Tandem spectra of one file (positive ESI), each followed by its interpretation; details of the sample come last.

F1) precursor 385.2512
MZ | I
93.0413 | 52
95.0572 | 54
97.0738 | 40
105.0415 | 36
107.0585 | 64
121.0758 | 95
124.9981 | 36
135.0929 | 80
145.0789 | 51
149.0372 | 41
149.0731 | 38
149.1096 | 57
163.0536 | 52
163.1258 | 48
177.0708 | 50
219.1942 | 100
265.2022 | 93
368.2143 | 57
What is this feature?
Low-mass fragments fit 121.0758 C7H9N2+. No formula scored well. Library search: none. RT = 5.5 min

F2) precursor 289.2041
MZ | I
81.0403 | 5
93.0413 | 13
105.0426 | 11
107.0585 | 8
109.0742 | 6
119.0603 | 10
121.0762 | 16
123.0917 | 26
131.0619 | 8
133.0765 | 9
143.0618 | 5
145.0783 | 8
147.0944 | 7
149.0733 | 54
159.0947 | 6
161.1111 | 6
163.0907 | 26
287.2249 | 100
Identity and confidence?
Low-mass fragments fit 133.0765 C8H9N2+, 123.0917 C7H11N2+, 121.0762 C7H9N2+, 119.0603 C7H7N2+. No formula scored well. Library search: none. RT = 5.3 min

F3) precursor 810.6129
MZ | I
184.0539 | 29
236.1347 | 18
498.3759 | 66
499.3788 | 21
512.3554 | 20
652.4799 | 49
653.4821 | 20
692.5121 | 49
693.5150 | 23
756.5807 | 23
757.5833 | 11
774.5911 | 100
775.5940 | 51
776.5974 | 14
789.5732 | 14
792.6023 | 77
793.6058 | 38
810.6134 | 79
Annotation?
Precursor loses H2O to 792.6023, 2 H2O to 774.5911, 3 H2O to 756.5807. No formula scored well. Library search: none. RT = 5.7 min

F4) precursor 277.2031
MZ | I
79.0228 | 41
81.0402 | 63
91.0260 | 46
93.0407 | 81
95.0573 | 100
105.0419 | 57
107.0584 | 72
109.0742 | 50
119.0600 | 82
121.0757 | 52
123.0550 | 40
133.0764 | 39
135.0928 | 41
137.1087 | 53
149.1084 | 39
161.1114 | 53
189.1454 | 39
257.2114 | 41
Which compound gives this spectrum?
Low-mass fragments fit 133.0764 C8H9N2+, 121.0757 C7H9N2+, 119.0600 C7H7N2+. No formula scored well. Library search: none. RT = 5.2 min

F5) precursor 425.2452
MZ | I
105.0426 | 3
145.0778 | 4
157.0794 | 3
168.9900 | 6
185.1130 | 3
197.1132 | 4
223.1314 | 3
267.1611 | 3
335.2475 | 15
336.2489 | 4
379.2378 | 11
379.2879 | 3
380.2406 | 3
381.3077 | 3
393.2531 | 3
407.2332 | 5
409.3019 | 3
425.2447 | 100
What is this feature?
Ion formula probably C25H33N2O4+. RT = 5.5 min

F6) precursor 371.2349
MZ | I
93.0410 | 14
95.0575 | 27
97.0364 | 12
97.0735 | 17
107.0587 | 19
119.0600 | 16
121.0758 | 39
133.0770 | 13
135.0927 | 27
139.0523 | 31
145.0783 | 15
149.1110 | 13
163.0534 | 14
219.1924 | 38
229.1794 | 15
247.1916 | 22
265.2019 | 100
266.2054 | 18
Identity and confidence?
Low-mass fragments fit 121.0758 C7H9N2+, 119.0600 C7H7N2+. No formula scored well. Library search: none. RT = 5.2 min

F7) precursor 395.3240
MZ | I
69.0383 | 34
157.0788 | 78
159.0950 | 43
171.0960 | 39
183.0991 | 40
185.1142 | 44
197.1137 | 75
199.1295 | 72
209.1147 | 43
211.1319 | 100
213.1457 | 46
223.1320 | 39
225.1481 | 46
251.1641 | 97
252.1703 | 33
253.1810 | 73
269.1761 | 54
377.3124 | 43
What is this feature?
Precursor loses H2O to 377.3124. No formula scored well. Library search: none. RT = 5.9 min

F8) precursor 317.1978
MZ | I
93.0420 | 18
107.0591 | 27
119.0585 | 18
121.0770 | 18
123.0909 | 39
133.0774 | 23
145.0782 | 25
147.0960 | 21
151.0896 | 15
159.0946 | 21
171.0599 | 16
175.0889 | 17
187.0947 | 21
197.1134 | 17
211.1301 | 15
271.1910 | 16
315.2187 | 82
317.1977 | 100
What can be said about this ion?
Precursor loses CH2O2 to 271.1910. Low-mass fragments fit 123.0909 C7H11N2+. No formula scored well. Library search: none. RT = 5.2 min

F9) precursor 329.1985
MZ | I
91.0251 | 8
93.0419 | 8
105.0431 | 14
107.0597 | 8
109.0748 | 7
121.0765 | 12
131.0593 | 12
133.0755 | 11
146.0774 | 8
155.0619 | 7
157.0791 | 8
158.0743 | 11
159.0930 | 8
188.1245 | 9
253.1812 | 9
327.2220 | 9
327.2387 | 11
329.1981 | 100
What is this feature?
Low-mass fragments fit 133.0755 C8H9N2+, 107.0597 C6H7N2+. No formula scored well. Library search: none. RT = 5.3 min

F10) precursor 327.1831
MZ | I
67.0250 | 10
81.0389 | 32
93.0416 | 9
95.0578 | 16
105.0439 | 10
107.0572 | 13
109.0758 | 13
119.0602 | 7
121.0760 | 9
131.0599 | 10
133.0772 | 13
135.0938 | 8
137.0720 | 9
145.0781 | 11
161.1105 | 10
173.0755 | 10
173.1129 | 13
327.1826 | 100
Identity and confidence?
Low-mass fragments fit 131.0599 C8H7N2+, 121.0760 C7H9N2+, 119.0602 C7H7N2+, 109.0758 C6H9N2+, 105.0439 C6H5N2+. No formula scored well. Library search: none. RT = 5.7 min

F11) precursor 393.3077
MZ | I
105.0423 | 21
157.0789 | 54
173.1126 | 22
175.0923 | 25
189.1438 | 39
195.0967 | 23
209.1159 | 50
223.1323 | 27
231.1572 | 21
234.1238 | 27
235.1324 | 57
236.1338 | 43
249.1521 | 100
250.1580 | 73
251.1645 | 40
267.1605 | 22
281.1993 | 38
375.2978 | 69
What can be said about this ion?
Precursor loses H2O to 375.2978. No formula scored well. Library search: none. RT = 5.5 min

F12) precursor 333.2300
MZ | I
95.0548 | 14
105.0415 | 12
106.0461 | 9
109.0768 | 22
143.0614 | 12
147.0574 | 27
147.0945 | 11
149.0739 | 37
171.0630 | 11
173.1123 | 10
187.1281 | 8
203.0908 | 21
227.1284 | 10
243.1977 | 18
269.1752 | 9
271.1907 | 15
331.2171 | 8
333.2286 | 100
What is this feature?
Low-mass fragments fit 109.0768 C6H9N2+. No formula scored well. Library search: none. RT = 5.7 min

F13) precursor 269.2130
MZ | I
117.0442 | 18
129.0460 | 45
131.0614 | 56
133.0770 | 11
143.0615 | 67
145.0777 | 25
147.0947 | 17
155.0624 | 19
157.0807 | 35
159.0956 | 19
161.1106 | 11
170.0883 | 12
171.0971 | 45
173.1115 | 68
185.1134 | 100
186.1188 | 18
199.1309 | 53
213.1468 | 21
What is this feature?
No formula scored well. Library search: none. RT = 5.7 min

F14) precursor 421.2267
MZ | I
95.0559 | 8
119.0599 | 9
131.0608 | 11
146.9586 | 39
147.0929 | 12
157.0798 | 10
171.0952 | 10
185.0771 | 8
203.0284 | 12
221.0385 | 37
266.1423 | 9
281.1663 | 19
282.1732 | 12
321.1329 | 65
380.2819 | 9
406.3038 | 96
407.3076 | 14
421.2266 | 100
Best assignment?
Low-mass fragments fit 131.0608 C8H7N2+, 119.0599 C7H7N2+. No formula scored well. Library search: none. RT = 5.2 min

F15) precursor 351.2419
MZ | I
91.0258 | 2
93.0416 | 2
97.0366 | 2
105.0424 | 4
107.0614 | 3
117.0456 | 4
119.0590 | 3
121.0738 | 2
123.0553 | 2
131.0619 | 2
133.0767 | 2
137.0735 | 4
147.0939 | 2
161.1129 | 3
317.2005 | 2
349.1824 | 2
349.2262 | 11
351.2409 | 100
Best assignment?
Ion formula probably C23H31N2O+. This scan alone may not settle the call. RT = 5.3 min

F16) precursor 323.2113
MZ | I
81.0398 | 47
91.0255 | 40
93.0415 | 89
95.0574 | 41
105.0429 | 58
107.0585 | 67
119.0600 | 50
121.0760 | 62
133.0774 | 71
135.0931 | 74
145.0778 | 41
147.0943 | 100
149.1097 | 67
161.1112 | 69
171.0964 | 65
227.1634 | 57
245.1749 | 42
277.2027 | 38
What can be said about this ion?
Low-mass fragments fit 121.0760 C7H9N2+, 119.0600 C7H7N2+. No formula scored well. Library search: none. RT = 5.4 min

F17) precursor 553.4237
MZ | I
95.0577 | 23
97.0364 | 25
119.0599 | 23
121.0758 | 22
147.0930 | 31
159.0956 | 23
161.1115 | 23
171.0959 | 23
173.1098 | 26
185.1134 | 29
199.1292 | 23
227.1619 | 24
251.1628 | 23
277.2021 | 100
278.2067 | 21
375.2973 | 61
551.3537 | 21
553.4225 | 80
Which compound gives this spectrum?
Low-mass fragments fit 121.0758 C7H9N2+, 119.0599 C7H7N2+. No formula scored well. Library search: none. RT = 5.6 min

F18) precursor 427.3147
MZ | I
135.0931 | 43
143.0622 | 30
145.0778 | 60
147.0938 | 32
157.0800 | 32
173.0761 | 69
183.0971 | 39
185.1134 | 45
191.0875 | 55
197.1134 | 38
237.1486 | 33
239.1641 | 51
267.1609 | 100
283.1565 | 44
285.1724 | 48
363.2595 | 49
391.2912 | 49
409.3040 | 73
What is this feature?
Precursor loses H2O to 409.3040, 2 H2O to 391.2912. No formula scored well. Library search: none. RT = 5.8 min

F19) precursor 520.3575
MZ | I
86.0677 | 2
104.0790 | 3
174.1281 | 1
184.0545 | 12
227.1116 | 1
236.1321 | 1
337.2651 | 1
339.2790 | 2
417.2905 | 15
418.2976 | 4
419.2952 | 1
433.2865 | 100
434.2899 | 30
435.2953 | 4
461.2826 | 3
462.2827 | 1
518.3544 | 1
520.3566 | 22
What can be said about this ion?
Formula candidates: C29H50N3O3S+, score 0.13. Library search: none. RT = 5.2 min

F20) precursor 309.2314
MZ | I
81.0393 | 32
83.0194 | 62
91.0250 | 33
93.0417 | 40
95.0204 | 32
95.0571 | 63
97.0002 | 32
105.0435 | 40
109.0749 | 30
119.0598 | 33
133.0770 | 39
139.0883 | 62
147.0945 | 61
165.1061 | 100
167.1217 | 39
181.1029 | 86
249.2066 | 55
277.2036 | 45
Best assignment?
Precursor loses CH4O to 277.2036. Low-mass fragments fit 119.0598 C7H7N2+. No formula scored well. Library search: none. RT = 5.8 min

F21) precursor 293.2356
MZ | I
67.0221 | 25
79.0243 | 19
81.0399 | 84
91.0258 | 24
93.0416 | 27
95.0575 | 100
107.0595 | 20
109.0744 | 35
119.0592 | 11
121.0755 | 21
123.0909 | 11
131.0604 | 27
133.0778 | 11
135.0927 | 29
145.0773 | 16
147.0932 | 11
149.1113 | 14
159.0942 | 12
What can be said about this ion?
No formula scored well. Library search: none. RT = 5.7 min

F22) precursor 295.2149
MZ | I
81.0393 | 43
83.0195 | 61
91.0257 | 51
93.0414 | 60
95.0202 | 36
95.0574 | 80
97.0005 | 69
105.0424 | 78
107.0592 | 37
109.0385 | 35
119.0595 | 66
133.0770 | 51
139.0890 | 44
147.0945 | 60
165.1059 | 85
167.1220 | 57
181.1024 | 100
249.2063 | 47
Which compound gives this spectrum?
No formula scored well. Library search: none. RT = 5.2 min

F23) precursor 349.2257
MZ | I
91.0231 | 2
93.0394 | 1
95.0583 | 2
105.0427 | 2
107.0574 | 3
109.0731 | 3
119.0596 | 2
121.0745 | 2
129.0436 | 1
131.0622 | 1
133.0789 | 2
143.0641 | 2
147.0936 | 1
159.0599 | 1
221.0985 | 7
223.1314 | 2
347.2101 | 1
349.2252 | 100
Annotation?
Low-mass fragments fit 119.0596 C7H7N2+. No formula scored well. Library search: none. RT = 5.1 min

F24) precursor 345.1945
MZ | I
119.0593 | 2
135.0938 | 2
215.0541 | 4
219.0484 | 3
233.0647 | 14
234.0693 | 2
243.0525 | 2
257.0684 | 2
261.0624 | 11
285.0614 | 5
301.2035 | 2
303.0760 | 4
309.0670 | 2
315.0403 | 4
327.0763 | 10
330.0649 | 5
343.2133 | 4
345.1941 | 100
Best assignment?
Precursor loses CO2 to 301.2035. No formula scored well. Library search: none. RT = 5.4 min

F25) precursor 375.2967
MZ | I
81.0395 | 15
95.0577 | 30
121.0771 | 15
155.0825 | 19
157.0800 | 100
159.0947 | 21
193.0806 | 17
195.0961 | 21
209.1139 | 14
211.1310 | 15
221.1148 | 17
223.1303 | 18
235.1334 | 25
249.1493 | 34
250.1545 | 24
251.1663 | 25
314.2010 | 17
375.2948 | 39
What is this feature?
No formula scored well. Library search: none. RT = 5.6 min

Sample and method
Source: Craterellus tubaeformis
Mass spectrometer: impact HD
Study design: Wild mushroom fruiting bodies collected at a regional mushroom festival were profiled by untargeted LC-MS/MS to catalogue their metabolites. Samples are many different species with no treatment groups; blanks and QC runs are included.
Material: mushroom fruiting body tissue
Extract: methanol
Setting: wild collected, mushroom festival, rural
Title: Mount Pisgah Mushrooms 2019 Samples
Repository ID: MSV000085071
